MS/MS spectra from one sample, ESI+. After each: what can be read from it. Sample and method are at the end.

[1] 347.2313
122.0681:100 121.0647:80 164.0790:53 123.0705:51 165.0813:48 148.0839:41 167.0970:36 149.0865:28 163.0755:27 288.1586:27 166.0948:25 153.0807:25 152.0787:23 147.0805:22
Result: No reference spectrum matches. Formula: undetermined. Fragments with one fitting formula: 121.0647 C8H9O+. It comes off at 5.5 min.

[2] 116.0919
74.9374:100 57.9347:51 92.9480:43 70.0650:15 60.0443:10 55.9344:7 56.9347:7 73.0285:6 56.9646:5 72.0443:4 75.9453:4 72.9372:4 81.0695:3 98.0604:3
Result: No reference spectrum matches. Formula: undetermined. It comes off at 5.5 min.

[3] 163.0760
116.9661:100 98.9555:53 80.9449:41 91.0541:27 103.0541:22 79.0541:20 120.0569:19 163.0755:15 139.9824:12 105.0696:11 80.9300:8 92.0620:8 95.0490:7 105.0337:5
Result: The ion is C10H11O2+. Much of the strong signal is not assigned to this ion. It comes off at 5.5 min.

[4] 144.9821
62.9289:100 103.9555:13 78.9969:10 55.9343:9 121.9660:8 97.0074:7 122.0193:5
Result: Reads as inorganic or metal-containing ion. It comes off at 5.6 min.

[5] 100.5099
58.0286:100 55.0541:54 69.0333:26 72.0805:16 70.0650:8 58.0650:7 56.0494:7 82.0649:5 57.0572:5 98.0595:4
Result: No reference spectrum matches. Formula: undetermined. It comes off at 5.6 min.

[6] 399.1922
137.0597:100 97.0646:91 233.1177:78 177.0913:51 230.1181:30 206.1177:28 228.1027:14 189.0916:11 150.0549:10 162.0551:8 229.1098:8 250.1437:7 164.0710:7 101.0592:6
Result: C22H27N2O5+; most likely C22H26N2O5 as [M+H]+. No structure assigned. Likely class: Benzene and substituted derivatives. It comes off at 5.8 min.
Fragment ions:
  97.0646 C6H9O+
  101.0592 C5H9O2+
  137.0597 C8H9O2+
  150.0549 C8H8NO2+
  162.0551 C9H8NO2+
  164.0710 C9H10NO2+
  177.0913 C11H13O2+
  189.0916 C12H13O2+
  206.1177 C12H16NO2+
  230.1181 C14H16NO2+
  233.1177 C14H17O3+
  250.1437 C14H20NO3+

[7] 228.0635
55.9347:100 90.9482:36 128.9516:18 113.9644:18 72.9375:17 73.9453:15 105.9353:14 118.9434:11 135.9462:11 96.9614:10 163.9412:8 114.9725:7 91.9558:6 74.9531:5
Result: Reads as iron adduct ion (FeC10H20S+). It comes off at 5.8 min.

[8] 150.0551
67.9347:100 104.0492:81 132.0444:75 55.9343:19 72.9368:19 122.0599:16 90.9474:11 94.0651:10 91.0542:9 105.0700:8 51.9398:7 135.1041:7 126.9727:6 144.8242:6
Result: Ion formula probably C8H8NO2+. The call may need more than this one scan. It comes off at 5.8 min.
Fragment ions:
  91.0542 C7H7+ loss of CHNO2
  94.0651 C6H8N+ loss of C2O2
  104.0492 C7H6N+ loss of CH2O2
  122.0599 C7H8NO+ loss of CO
  132.0444 C8H6NO+ loss of H2O
Structure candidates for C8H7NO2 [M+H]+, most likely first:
  5,6-Dihydroxyindole, Oc1cc2cc[nH]c2cc1O (21%)
  not listed (79%)

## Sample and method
Source: Piper
Instrument: Orbitrap ID-X
Study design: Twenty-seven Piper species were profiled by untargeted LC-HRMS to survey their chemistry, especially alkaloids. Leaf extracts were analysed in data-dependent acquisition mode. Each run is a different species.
Preparation in this study: Leaf tissue extracted with ethanol/water (75:25); LC-HRMS on Orbitrap ID-X, dd-MS2 acquisition, 1 uL injection.
Extract: ethanol/water 75:25
Method: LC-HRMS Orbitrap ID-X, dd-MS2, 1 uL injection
Material: leaf
Data set: Piper Plants LC-HRMS Screening
Tags: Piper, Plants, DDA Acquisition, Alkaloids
